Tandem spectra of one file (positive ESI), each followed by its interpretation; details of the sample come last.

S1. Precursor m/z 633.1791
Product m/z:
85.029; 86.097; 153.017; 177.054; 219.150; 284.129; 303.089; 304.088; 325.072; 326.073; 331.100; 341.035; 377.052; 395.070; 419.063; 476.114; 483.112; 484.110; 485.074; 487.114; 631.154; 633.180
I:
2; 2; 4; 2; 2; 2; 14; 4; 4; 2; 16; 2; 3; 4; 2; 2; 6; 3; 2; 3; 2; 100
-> Small ions: 86.097 C5H12N+, 85.029 C4H5O2+. No formula scored well. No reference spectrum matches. Retention time: 2.9 min.

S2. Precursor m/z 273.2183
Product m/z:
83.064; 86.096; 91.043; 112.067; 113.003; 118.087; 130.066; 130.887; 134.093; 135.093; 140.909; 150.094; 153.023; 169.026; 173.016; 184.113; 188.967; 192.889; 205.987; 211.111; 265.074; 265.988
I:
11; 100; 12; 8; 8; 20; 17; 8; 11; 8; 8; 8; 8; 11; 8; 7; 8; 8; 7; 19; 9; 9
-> Ion C14H29N2O3+, likely [M+H]+ of C14H28N2O3; structure open. A better scan would help confirm this. (p = 0.73). Retention time: 3.0 min.
Peak formulas, by exact mass: 86.096 C5H12N+ (C9H17NO3 lost); 118.087 C5H12NO2+ (C9H17NO lost); 130.066 C9H8N+ (C5H21NO3 lost)

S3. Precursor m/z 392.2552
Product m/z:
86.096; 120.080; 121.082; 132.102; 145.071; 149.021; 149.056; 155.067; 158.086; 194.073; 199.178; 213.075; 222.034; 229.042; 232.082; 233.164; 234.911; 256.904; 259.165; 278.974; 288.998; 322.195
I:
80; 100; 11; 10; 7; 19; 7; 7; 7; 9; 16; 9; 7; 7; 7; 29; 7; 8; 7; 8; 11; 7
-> Ion C21H34N3O4+, likely [M+H]+ of C21H33N3O4; structure open. (p = 0.81). Retention time: 3.0 min.
Structure candidates for C21H33N3O4 [M+H]+, most likely first: Leu-Phe-Leu, CC(C)CC(N)C(=O)NC(Cc1ccccc1)C(=O)NC(CC(C)C)C(=O)O 0.10; Leu-Leu-Phe, CC(C)CC(N)C(=O)NC(CC(C)C)C(=O)NC(Cc1ccccc1)C(=O)O 0.09; Ile-Phe-Ile, CCC(C)C(N)C(=O)NC(Cc1ccccc1)C(=O)NC(C(=O)O)C(C)CC 0.07; Leu-Phe-Ile, CCC(C)C(NC(=O)C(Cc1ccccc1)NC(=O)C(N)CC(C)C)C(=O)O 0.07; Ile-Phe-Leu, CCC(C)C(N)C(=O)NC(Cc1ccccc1)C(=O)NC(CC(C)C)C(=O)O 0.05; not listed 0.62
Peak formulas, by exact mass: 86.096 C5H12N+; 120.080 C8H10N+; 132.102 C6H14NO2+; 149.056 C4H9N2O4+; 233.164 C14H21N2O+ (C7H13NO3 lost); 259.165 C12H23N2O4+ (C9H11N lost)

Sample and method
Instrument: maXis
Sample: run type: medium control; method: polar C18 reverse phase, positive ESI, maXis Q-ToF; time: 72 h anaerobic incubation; extract: methanol
Data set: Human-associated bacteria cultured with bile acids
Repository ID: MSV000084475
